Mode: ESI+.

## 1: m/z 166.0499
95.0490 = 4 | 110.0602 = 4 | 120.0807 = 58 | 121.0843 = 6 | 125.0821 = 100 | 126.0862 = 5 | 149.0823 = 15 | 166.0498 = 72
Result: Tentative composition C8H8NO3+. Some main peaks are unassigned, so the spectrum may be mixed. Elutes at 21 s.

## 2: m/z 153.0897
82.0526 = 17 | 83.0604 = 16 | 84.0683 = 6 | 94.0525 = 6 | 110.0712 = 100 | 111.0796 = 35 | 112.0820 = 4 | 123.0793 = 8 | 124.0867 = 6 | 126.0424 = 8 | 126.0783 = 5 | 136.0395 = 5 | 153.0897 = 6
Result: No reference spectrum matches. No confident formula. Neutral losses: C2H2O to 111.0796. Low-mass fragments fit 124.0867 C6H10N3+, 110.0712 C5H8N3+, 83.0604 C4H7N2+. Elutes at 22 s.

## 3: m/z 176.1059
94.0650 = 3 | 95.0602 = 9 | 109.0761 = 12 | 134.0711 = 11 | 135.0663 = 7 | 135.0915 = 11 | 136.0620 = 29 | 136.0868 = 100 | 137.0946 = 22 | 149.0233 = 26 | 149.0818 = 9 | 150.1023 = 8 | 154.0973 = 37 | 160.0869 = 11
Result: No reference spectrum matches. No confident formula. Low-mass fragments fit 160.0869 C9H10N3+, 136.0868 C7H10N3+, 135.0915 C8H11N2+, 135.0663 C6H7N4+, 134.0711 C7H8N3+, 109.0761 C6H9N2+. Elutes at 29 s.

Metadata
MS platform: Q Exactive
Method: HILIC positive DDA Q Exactive
Run type: blank
Dataset: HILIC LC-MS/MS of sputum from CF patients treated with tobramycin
